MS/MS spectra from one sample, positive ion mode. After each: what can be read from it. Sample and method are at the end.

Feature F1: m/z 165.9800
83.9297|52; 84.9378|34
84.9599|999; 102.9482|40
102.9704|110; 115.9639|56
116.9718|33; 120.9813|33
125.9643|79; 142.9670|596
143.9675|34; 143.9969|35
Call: Likely inorganic or metal-containing ion. Observed at 2.9 min.

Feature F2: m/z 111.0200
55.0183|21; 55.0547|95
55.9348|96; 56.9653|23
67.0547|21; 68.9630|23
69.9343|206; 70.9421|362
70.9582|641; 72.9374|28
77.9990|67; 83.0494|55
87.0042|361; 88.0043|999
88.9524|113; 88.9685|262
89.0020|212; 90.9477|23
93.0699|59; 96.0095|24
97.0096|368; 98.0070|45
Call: Likely inorganic or metal-containing ion. A better scan would help confirm this. Observed at 3.0 min.

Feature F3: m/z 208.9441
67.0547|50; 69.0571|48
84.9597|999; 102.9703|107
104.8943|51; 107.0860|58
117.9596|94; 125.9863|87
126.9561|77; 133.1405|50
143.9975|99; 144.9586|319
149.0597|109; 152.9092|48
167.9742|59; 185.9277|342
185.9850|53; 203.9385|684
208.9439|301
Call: Likely inorganic or metal-containing ion. Observed at 3.0 min.

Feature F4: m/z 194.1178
58.0656|234 C3H8N+; 70.9421|44
70.9581|50; 71.9405|46
71.9522|109; 107.0491|44 C7H7O+
111.9684|126; 111.9842|20
112.9666|116; 112.9786|48
129.9791|59; 130.9663|118
130.9770|38; 130.9885|40
135.0441|762 C8H7O2+; 136.0471|25
148.9773|226; 194.1175|999 C11H16NO2+ precursor
Call: [M]+ of C11H16NO2; best candidate, uncertain: (4-carboxyphenyl)methyl-trimethylazanium, C[N+](C)(C)Cc1ccc(C(=O)O)cc1. Observed at 3.0 min.
Chance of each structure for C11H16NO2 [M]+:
- (4-carboxyphenyl)methyl-trimethylazanium, C[N+](C)(C)Cc1ccc(C(=O)O)cc1: 0.53
- something else: 0.47

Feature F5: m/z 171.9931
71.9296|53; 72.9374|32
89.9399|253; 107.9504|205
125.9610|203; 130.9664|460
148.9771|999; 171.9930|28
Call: Likely inorganic or metal-containing ion. Observed at 3.0 min.

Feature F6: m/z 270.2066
57.9336|42; 99.1326|49
124.0756|240 C7H10NO+; 194.1542|999 C12H20NO+
211.1837|50; 226.7557|55
270.2063|327 C15H28NO3+ precursor
Call: Ion formula probably C15H28NO3+. Observed at 3.0 min.
Chance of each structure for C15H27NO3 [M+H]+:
- CCCCC1CCN2CC3OC(C)(C)OC3C2C1O: 0.09
- COCCOCCCC(=O)C1CC2CCC(C1)N2C: 0.04
- COCCOCCCC(=O)C1CC2CCCC(C1)N2: 0.03
- something else: 0.84

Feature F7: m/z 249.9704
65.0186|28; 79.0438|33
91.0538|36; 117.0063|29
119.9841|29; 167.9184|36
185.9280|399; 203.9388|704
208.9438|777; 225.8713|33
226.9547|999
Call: Likely inorganic or metal-containing ion. Observed at 3.0 min.

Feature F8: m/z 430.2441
81.0701|55 C6H9+; 84.0809|35
99.0441|29; 102.0914|105 C5H12NO+
115.0393|117 C5H7O3+ from *C(=O)CCC(=O)OC; 123.1167|264 C9H15+
159.0657|315 C7H11O4+ from *CCOC(=O)CCC(=O)OC; 216.1232|999 C10H18NO4+
217.1266|45; 285.9698|28
346.9588|29; 430.2448|212 C21H36NO8+ precursor
Call: [M+H]+ of C21H35NO8, probably COC(=O)CCC(=O)OCCN1C(C)(C)CC(OC(=O)CCC(=O)OC)CC1(C)C. Observed at 3.1 min.
Chance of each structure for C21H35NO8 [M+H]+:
- COC(=O)CCC(=O)OCCN1C(C)(C)CC(OC(=O)CCC(=O)OC)CC1(C)C: 0.78
- something else: 0.22

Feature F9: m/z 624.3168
73.9413|56; 82.0583|60
86.0967|121 C5H12N+; 104.1070|242 C5H14NO+
184.0736|999 C5H15NO4P+; 262.2868|67
308.8751|75; 464.9742|81
595.0622|70
Call: Ion formula probably C28H51NO12P+. Observed at 3.1 min.

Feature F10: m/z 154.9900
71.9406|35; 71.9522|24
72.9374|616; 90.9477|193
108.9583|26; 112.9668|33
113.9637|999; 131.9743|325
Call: Likely inorganic or metal-containing ion. Observed at 3.2 min.

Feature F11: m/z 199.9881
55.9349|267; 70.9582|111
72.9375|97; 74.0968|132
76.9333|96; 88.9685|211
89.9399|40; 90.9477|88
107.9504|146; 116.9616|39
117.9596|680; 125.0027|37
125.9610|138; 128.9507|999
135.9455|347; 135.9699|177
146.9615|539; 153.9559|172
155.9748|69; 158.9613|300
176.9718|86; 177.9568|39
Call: Likely inorganic or metal-containing ion. Observed at 3.2 min.

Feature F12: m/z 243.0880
55.9348|18; 79.0691|15
172.0874|220 C10H10N3+; 198.0661|27 C11H8N3O+
200.0824|34 C11H10N3O+; 202.8960|21
203.9374|15; 216.0773|188 C11H10N3O2+
220.9059|99; 243.0877|999 C12H11N4O2+ precursor
Call: [M+H]+ of C12H10N4O2, probably lumichrome, Cc1cc2nc3[nH]c(=O)[nH]c(=O)c3nc2cc1C. Class: Pteridines and derivatives. Observed at 3.2 min.
Chance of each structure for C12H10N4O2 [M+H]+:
- lumichrome, Cc1cc2nc3[nH]c(=O)[nH]c(=O)c3nc2cc1C: 0.73
- Cc1cc(C)c2nc3c(=O)[nH][nH]c(=O)c3nc2c1: 0.03
- something else: 0.24

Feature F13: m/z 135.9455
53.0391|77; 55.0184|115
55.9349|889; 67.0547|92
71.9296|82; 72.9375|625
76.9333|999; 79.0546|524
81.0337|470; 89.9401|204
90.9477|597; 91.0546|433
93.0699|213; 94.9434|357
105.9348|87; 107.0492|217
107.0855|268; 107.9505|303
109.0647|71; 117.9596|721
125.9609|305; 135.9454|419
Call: Likely inorganic or metal-containing ion. Observed at 3.2 min.

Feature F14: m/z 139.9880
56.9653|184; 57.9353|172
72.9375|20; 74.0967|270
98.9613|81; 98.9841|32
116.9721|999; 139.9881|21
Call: Likely inorganic or metal-containing ion. Observed at 3.2 min.

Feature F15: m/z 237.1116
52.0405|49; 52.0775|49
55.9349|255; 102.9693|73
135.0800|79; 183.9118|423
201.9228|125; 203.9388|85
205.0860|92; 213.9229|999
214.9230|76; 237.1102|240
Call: Likely inorganic or metal-containing ion. Observed at 3.3 min.

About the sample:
Organism or sample type: Mus musculus
Instrument: Q Exactive
Preparation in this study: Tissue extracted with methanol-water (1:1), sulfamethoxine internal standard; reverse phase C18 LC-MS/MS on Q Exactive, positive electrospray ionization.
Run details: extract: methanol-water (1:1); method: C18 reverse phase, positive ESI, Q Exactive; sex: female
Study: ABX 3D Mouse Plates 17-21
Keywords: Antibiotics, mouse models
